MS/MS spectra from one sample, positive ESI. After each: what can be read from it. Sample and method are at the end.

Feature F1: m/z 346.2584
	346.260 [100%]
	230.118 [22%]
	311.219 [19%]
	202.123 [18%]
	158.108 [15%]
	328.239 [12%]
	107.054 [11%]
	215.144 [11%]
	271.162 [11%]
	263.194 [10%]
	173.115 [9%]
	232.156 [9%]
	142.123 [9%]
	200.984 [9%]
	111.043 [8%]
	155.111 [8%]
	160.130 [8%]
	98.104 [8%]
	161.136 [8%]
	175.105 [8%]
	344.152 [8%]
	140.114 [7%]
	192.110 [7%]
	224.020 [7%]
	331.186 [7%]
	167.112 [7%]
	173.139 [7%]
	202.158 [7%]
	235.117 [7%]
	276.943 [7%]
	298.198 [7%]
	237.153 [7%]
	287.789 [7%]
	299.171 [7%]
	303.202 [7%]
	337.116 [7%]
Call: Ion formula probably C18H36NO5+. A better scan would help confirm this. Observed at 3.9 min.

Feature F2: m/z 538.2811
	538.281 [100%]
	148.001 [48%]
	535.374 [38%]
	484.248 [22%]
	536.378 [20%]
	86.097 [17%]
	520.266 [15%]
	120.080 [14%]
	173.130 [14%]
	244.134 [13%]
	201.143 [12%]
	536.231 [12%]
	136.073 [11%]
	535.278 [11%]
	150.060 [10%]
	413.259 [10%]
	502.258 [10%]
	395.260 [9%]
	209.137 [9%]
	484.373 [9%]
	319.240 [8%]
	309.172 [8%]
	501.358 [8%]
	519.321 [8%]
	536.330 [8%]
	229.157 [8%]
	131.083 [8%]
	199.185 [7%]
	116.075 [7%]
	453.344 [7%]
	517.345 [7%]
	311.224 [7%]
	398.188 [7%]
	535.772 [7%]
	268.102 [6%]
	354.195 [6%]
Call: Ion formula probably C26H45NNaO7S+. Observed at 4.0 min.

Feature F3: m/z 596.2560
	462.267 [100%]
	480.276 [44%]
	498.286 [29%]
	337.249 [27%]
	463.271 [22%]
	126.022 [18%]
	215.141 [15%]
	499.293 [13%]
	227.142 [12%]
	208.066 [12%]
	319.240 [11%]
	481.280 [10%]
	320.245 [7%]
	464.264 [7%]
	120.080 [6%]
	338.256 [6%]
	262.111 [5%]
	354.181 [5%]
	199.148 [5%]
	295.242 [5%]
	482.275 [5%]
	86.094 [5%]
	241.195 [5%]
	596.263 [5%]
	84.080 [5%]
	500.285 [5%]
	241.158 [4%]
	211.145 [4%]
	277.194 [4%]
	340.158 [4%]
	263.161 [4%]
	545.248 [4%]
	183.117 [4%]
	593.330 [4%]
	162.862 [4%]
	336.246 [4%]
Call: Ion formula C26H46NO10S2+; adduct and structure open. Observed at 3.8 min.

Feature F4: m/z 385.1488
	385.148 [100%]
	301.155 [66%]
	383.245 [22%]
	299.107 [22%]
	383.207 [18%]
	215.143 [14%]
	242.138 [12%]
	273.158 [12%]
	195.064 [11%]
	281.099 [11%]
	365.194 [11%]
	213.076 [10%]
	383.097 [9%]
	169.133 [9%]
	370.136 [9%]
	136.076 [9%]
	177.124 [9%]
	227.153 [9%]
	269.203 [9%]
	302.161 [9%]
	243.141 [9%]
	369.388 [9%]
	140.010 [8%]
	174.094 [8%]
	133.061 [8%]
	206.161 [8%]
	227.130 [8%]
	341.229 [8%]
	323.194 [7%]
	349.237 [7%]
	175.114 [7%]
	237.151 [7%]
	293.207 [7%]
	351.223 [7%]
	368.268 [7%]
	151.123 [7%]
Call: Low-mass fragments fit 169.133 C9H17N2O+, 151.123 C9H15N2+, 136.076 C8H10NO+. No confident formula. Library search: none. Observed at 3.9 min.

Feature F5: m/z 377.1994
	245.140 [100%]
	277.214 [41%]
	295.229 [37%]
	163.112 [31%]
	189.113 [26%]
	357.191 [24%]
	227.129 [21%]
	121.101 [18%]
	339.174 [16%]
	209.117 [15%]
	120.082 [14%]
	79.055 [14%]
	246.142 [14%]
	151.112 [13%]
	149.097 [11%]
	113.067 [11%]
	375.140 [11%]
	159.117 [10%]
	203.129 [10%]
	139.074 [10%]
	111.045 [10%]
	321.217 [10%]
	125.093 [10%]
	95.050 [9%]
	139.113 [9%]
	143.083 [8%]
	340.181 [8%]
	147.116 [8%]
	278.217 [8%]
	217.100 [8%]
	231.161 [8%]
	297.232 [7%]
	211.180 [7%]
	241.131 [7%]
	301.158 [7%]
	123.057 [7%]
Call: Low-mass fragments fit 151.112 C10H15O+, 149.097 C10H13O+, 121.101 C9H13+, 95.050 C6H7O+. No confident formula. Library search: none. Observed at 4.0 min.

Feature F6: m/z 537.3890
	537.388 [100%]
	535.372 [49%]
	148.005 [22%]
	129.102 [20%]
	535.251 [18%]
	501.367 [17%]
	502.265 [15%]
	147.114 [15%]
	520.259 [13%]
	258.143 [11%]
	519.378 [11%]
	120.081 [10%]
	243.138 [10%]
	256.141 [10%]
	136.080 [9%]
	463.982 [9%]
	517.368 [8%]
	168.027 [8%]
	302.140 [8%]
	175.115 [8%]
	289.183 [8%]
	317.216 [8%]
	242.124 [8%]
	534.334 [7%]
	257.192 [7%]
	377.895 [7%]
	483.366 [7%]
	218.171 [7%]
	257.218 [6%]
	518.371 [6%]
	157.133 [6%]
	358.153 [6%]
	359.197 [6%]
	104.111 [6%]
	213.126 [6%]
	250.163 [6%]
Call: Ion C30H53N2O6+, likely [M+H]+ of C30H52N2O6; structure open. Observed at 3.9 min.

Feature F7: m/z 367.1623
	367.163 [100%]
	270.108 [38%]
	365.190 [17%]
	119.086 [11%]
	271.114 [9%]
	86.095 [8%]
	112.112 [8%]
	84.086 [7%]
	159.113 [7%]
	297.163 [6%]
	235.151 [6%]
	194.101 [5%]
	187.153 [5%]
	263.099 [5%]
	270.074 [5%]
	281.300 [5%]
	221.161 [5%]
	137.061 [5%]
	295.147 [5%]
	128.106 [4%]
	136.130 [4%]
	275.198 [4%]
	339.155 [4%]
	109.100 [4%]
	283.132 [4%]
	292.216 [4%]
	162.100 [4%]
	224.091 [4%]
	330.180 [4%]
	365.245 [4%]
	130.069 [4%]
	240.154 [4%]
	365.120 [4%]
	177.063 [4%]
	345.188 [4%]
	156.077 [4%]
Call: Ion formula probably C19H24N2NaO4+. A better scan would help confirm this. Observed at 3.8 min.

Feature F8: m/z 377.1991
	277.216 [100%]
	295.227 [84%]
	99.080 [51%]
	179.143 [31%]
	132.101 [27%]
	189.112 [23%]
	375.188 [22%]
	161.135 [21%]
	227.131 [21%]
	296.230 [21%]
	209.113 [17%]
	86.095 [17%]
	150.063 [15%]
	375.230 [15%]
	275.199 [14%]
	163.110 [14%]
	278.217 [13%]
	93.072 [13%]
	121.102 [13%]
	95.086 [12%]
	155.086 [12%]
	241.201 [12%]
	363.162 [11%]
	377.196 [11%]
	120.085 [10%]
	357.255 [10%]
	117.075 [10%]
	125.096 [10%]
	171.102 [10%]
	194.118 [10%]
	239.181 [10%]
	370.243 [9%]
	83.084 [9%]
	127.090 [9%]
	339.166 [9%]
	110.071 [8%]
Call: Low-mass fragments fit 171.102 C9H15O3+, 155.086 C12H11+, 125.096 C8H13O+, 110.071 C5H8N3+. No confident formula. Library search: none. Observed at 3.9 min.

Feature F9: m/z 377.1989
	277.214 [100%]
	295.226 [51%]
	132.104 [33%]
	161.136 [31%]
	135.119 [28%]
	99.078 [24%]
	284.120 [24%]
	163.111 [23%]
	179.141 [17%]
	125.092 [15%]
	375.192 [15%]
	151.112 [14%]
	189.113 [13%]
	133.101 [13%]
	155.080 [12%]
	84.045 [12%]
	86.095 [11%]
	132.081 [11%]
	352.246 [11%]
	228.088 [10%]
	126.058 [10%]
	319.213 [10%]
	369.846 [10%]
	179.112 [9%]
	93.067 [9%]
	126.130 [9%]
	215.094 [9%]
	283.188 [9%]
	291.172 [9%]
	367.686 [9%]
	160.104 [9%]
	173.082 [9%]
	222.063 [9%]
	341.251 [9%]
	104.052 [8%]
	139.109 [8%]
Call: Low-mass fragments fit 151.112 C10H15O+, 133.101 C10H13+. No confident formula. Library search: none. Observed at 3.9 min.

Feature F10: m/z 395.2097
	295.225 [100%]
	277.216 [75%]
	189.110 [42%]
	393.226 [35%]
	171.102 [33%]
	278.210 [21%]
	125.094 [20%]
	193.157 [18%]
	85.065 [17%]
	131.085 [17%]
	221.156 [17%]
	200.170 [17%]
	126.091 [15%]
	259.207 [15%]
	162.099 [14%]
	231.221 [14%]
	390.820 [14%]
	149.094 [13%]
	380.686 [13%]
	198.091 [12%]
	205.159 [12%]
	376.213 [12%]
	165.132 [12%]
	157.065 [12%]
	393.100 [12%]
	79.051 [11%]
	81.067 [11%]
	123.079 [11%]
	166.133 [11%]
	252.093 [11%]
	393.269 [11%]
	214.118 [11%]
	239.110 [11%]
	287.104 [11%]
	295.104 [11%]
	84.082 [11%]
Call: Low-mass fragments fit 171.102 C9H15O3+, 131.085 C10H11+, 85.065 C5H9O+. No confident formula. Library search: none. Observed at 3.9 min.

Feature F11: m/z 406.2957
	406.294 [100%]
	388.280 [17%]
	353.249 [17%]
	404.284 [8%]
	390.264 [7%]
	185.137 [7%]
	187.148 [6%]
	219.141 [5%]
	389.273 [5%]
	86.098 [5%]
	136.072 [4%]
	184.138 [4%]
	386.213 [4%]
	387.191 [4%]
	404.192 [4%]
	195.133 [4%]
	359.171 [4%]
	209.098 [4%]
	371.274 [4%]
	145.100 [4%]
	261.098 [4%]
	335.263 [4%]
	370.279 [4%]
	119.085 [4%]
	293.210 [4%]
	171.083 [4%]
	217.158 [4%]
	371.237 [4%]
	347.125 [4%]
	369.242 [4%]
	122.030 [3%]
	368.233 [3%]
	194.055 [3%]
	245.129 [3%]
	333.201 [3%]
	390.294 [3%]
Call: Ion formula probably C24H40NO4+. A better scan would help confirm this. Observed at 3.9 min.

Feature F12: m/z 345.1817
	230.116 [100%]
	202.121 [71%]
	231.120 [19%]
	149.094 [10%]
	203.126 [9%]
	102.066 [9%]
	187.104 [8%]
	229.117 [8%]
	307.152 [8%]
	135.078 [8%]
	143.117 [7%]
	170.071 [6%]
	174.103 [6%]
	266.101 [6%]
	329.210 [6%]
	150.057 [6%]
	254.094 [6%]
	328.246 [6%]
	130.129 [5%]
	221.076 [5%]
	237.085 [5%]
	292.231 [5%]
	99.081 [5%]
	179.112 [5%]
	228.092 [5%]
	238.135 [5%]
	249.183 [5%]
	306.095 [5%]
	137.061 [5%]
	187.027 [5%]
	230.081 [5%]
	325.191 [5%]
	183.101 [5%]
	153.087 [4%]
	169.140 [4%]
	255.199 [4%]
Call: Ion C19H25N2O4+, likely [M+H]+ of C19H24N2O4; structure open. A better scan would help confirm this. Observed at 3.8 min.
Assigned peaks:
- 230.116 C14H16NO2+
- 230.081 C13H12NO3+
- 183.101 C10H15O3+
- 153.087 C4H13N2O4+
- 137.061 C8H9O2+
- 99.081 C6H11O+

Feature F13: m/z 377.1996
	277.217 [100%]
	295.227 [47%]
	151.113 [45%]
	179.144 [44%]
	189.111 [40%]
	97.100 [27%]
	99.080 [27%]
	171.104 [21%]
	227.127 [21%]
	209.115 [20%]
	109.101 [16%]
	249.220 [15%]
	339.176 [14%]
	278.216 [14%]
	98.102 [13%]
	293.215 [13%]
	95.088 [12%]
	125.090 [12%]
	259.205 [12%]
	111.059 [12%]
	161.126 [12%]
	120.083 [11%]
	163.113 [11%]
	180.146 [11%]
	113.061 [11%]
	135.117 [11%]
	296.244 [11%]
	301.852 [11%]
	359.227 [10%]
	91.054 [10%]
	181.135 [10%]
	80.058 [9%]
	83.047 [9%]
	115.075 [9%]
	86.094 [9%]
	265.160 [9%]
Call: Low-mass fragments fit 135.117 C10H15+, 115.075 C6H11O2+, 109.101 C8H13+, 99.080 C6H11O+, 91.054 C7H7+. No confident formula. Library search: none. Observed at 3.9 min.

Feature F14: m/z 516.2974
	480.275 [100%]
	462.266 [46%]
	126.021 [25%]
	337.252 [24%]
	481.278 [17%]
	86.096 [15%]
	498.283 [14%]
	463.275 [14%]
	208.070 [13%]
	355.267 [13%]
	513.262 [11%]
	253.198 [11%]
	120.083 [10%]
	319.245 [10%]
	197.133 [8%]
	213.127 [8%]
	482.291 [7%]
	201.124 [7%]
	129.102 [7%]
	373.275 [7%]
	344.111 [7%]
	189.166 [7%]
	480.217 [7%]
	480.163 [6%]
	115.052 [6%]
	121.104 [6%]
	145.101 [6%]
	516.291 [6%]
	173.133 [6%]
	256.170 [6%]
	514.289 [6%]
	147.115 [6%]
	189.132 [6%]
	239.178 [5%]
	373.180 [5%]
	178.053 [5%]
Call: Tentatively taurohyocholic acid, CC(CCC(=O)NCCS(=O)(=O)O)C1CCC2C3C(O)C(O)C4CC(O)CCC4(C)C3CCC12C (C26H45NO7S, [M+H]+). Observed at 3.9 min.

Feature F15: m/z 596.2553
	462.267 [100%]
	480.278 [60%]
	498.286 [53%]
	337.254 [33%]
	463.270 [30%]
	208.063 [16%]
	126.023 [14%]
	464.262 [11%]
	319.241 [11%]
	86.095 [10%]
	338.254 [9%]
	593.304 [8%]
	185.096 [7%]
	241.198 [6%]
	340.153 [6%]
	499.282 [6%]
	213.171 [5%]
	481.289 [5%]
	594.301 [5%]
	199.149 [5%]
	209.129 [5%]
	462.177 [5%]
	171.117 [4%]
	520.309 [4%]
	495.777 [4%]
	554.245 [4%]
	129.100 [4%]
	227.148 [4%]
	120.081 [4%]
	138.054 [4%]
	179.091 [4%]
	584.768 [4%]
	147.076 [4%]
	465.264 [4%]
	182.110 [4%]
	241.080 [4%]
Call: Ion formula C26H46NO10S2+; adduct and structure open. Observed at 3.9 min.

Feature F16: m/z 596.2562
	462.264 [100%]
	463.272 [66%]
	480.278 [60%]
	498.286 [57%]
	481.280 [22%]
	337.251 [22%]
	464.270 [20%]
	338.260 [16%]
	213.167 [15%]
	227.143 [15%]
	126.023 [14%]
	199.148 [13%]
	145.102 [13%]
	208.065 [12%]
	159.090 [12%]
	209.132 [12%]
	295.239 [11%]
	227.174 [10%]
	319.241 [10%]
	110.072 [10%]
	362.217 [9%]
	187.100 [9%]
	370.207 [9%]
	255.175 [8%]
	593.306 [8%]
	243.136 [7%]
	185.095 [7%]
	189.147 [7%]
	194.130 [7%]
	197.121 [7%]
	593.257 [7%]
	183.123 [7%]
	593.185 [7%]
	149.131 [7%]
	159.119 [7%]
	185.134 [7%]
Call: [M+H]+ of C26H45NO10S2; a weak lead is 3-Sulfocholyltaurine, CC(CCC(=O)NCCS(=O)(=O)O)C1CCC2C3C(O)CC4CC(OS(=O)(=O)O)CCC4(C)C3CC(O)C12C or something close to it. Class: Steroids and steroid derivatives. Observed at 3.9 min.
Assigned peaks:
- 463.272 C23H43O7S+
- 338.260 C24H34O+•
- 319.241 C24H31+
- 255.175 C18H23O+
- 227.143 C16H19O+
- 213.167 C13H25S+
- 209.132 C16H17+
- 199.148 C15H19+
- 159.119 C9H19S+
Candidates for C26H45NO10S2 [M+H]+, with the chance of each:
- 0.32 3-Sulfocholyltaurine, CC(CCC(=O)NCCS(=O)(=O)O)C1CCC2C3C(O)CC4CC(OS(=O)(=O)O)CCC4(C)C3CC(O)C12C
- 0.07 CC(CCC(=O)NCCS(=O)(=O)O)C1CCC2C3C(OS(=O)(=O)O)CC4CC(O)CCC4(C)C3CC(O)C12C
- 0.03 CC(CCC(=O)NCCS(=O)(=O)O)C1CCC2C3C(OS(=O)(=O)O)C(O)C4CC(O)CCC4(C)C3CCC12C
- 0.58 none of these

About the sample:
Organism or sample type: Mus musculus
Mass spectrometer: maXis
Method: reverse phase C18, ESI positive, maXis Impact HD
Extract: ethanol-water (9:1)
Antibiotics: none
Time: 11 months
Health: HCC
Treatment: high-fat diet
Strain: C57Bl/6
Material: feces
Title: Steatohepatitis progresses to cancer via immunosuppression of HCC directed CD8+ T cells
